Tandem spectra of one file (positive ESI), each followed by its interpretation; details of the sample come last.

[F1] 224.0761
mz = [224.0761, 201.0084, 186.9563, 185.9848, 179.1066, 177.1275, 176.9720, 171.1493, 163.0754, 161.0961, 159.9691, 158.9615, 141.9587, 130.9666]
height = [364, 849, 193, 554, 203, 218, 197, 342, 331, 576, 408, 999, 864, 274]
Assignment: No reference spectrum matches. No formula scored well.

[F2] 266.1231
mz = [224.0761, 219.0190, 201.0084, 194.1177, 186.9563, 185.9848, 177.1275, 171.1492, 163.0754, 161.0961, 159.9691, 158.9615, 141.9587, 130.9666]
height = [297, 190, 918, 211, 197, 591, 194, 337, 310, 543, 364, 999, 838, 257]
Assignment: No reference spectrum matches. No formula scored well. Losses from the precursor: C3H6 to 224.0761.

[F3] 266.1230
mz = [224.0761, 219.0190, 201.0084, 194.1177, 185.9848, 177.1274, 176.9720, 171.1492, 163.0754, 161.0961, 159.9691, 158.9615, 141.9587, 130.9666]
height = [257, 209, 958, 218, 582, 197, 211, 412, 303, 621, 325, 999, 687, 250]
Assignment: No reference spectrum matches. No formula scored well. Losses from the precursor: C3H6 to 224.0761.

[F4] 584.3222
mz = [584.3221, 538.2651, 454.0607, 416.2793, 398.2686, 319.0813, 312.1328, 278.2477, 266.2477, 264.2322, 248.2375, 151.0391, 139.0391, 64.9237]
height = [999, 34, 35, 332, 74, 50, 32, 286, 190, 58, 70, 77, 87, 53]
ion = ["precursor", "", "", "", "C22H38O6+•", "", "", "", "", "C17H30NO+", "C17H30N+", "C8H7O3+", "C7H7O3+", ""]
Assignment: Ion formula probably C33H46NO8+. CE 30.

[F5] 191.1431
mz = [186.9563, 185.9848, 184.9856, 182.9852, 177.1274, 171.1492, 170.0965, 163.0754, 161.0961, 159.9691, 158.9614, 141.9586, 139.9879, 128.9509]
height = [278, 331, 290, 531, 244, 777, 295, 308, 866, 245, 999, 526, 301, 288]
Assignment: Composition C13H19O+; not identified further. A better scan would help confirm this. Much of the strong signal is not assigned to this ion.

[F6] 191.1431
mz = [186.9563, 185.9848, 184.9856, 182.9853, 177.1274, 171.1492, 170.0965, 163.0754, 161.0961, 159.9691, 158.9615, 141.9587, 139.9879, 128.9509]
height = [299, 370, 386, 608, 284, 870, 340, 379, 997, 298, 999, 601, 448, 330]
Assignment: Composition C13H19O+; not identified further. A better scan would help confirm this. Much of the strong signal is not assigned to this ion.

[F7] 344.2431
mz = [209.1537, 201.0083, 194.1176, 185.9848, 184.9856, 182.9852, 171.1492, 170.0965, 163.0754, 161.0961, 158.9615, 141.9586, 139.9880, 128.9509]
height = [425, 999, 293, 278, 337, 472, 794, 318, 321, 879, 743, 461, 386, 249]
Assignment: Composition C18H34NO5+; not identified further. A better scan would help confirm this. Much of the strong signal is not assigned to this ion.

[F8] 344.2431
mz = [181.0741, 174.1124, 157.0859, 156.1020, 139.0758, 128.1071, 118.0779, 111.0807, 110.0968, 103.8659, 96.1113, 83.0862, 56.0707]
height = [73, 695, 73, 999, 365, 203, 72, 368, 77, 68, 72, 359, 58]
ion = ["", "C8H16NO3+", "C8H13O3+", "C8H14NO2+", "C8H11O2+", "C7H14NO+", "", "C7H11O+", "C7H12N+", "", "", "C6H11+", ""]
Assignment: Likely formula C18H33NO5 ([M+H]+, ion C18H34NO5+). CE 30.

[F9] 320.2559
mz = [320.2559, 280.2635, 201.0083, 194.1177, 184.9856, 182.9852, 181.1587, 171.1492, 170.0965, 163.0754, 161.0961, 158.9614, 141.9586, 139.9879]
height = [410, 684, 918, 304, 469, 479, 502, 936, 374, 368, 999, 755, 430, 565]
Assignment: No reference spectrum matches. No formula scored well.

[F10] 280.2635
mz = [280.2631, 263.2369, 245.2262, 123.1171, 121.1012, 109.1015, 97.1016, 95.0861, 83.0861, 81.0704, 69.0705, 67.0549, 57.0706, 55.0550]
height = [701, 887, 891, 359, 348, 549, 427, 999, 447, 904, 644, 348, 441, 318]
ion = ["precursor", "", "", "C9H15+", "C9H13+", "C8H13+", "C7H13+", "C7H11+", "C6H11+", "C6H9+", "C5H9+", "C5H7+", "C4H9+", "C4H7+"]
Assignment: A weak lead: FA 18:2 amide, C18H33NO, [M+H]+. CE 30.

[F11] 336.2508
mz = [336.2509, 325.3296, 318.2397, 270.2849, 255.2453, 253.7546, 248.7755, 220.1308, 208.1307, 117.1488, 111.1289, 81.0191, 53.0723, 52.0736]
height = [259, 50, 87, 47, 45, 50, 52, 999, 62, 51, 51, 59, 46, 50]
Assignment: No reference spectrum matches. No formula scored well. CE 30.

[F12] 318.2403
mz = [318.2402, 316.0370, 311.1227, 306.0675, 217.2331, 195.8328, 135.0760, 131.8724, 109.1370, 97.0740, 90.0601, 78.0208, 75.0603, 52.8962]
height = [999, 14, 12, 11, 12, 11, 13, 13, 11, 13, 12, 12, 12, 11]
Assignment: Composition C18H33NNaO2+; not identified further. This ion alone may not settle the call. CE 30.

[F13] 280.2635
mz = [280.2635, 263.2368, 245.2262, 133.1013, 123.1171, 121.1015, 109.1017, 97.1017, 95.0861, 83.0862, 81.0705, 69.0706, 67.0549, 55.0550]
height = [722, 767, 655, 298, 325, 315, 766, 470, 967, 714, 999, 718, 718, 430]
ion = ["precursor", "", "", "C10H13+", "C9H15+", "C9H13+", "C8H13+", "C7H13+", "C7H11+", "C6H11+", "C6H9+", "C5H9+", "C5H7+", "C4H7+"]
Assignment: A weak lead: FA 18:2 amide, C18H33NO, [M+H]+. CE 30.

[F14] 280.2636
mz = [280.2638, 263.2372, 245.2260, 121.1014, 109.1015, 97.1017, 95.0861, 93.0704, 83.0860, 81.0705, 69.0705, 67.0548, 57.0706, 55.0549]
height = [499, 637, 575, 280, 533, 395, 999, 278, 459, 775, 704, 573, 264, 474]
ion = ["precursor", "C18H31O+ (loss of NH3)", "", "C9H13+", "C8H13+", "C7H13+", "C7H11+", "C7H9+", "C6H11+", "C6H9+", "C5H9+", "C5H7+", "C4H9+", "C4H7+"]
Assignment: A weak lead: FA 18:2 amide, C18H33NO, [M+H]+. CE 30.

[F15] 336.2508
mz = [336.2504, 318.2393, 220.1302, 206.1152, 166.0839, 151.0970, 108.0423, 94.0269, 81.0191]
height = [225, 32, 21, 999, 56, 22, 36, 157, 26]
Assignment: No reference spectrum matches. No formula scored well. CE 30.

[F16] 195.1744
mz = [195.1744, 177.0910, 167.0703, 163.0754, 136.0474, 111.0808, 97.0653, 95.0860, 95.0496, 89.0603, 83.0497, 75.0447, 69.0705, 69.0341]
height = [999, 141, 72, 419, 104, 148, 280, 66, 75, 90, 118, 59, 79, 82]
ion = ["precursor", "", "", "", "", "C7H11O+ (loss of C6H12)", "C6H9O+ (loss of C7H14)", "C7H11+", "C6H7O+", "", "C5H7O+", "", "C5H9+", "C4H5O+"]
Assignment: Likely formula C13H22O ([M+H]+, ion C13H23O+). CE 30.

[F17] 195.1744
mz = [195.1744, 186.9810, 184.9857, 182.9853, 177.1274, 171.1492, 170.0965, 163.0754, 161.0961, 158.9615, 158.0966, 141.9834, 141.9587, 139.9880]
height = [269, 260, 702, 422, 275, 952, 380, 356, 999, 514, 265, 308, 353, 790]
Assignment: Composition C13H23O+; not identified further. A better scan would help confirm this. Much of the strong signal is not assigned to this ion.

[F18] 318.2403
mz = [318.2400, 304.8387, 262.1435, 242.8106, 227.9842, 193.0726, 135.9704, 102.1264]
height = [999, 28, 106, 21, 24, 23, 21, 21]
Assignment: Composition C18H33NNaO2+; not identified further. This ion alone may not settle the call. CE 30.

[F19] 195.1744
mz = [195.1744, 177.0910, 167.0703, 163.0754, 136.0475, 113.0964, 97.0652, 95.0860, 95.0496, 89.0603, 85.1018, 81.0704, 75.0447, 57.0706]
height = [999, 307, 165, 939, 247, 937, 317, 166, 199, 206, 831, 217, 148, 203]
ion = ["precursor", "", "", "", "", "C7H13O+ (loss of C6H10)", "C6H9O+ (loss of C7H14)", "C7H11+", "C6H7O+", "", "C6H13+", "C6H9+", "", "C4H9+"]
Assignment: Ion formula probably C13H23O+. CE 30.

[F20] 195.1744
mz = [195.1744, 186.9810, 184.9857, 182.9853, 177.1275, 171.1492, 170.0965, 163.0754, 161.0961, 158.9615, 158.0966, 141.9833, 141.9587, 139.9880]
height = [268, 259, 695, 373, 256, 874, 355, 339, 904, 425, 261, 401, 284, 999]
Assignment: Ion formula probably C13H23O+. A better scan would help confirm this. Much of the strong signal is not assigned to this ion.

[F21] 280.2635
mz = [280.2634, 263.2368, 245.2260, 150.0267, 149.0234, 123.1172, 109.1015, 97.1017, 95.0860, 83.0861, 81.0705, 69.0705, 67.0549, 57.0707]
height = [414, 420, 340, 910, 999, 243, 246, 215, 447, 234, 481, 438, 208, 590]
ion = ["precursor", "", "", "", "", "C9H15+", "C8H13+", "C7H13+", "C7H11+", "C6H11+", "C6H9+", "C5H9+", "C5H7+", "C4H9+"]
Assignment: Ion formula probably C18H34NO+. CE 30.

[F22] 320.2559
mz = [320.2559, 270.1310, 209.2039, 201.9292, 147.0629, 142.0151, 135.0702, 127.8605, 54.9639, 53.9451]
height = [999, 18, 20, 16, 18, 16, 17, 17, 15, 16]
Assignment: Composition C18H35NNaO2+; not identified further. This ion alone may not settle the call. CE 30.

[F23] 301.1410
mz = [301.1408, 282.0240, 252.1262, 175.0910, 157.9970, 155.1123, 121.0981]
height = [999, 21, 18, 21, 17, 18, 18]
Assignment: Ion formula probably C16H22NaO4+. A better scan would help confirm this. CE 30.

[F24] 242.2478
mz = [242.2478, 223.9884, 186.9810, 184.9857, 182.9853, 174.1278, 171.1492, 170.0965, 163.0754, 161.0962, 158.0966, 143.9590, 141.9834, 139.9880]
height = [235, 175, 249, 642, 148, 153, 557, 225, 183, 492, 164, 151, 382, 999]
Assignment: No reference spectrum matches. No formula scored well.

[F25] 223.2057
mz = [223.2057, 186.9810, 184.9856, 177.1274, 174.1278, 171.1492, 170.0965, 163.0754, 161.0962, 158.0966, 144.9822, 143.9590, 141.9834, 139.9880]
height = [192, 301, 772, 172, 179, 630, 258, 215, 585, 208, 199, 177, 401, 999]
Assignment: Composition C15H27O+; not identified further. A better scan would help confirm this. Much of the strong signal is not assigned to this ion.

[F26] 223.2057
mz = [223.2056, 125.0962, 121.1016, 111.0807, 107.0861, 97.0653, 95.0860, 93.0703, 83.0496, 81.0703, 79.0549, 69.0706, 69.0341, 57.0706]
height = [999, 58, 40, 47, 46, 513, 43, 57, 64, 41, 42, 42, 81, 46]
ion = ["precursor", "C8H13O+ (loss of C7H14)", "C9H13+", "C7H11O+", "C8H11+", "C6H9O+", "C7H11+", "C7H9+", "C5H7O+", "C6H9+", "C6H7+", "C5H9+", "C4H5O+", "C4H9+"]
Assignment: Likely formula C15H26O ([M+H]+, ion C15H27O+). CE 30.

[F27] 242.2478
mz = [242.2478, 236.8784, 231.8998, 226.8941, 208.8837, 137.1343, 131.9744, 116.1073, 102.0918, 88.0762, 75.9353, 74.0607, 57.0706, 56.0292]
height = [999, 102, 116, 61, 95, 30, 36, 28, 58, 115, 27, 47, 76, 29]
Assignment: Ion formula probably C15H32NO+. The call may need more than this one scan. CE 30.

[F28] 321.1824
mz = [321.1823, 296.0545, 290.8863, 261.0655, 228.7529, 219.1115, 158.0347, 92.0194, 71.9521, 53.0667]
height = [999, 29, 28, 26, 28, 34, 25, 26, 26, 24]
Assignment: Composition C20H26NaO2+; not identified further. This ion alone may not settle the call. CE 30.

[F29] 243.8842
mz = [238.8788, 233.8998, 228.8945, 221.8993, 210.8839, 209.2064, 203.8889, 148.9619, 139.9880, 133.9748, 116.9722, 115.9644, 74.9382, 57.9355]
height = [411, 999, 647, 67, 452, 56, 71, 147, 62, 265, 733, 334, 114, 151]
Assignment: Reads as inorganic or metal-containing ion. CE 30.
